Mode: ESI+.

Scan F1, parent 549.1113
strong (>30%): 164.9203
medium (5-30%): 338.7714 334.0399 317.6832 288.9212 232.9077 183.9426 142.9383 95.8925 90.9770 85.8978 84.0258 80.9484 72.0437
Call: Likely inorganic or metal-containing ion. Observed at 225 s.

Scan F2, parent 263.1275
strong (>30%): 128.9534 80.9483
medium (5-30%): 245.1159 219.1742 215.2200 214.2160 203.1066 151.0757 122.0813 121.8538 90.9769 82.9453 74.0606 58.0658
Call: Ion formula probably C15H19O4+. Some main peaks are unassigned, so the spectrum may be mixed. Observed at 229 s.

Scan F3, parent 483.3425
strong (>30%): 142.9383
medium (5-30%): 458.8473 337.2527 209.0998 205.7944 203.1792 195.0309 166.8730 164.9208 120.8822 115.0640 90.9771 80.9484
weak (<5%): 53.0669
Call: Ion formula C26H47N2O6+; adduct and structure open. A better scan would help confirm this. Some main peaks are unassigned, so the spectrum may be mixed. Observed at 234 s.

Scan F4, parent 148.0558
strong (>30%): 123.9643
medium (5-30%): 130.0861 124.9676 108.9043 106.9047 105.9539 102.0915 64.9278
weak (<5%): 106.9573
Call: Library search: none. Formula: undetermined. Observed at 496 s.

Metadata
Organism or sample type: Homo sapiens
Acquired on: Q Exactive
Material: blood plasma
Dataset: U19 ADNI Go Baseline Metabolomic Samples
Keywords: plasma
MassIVE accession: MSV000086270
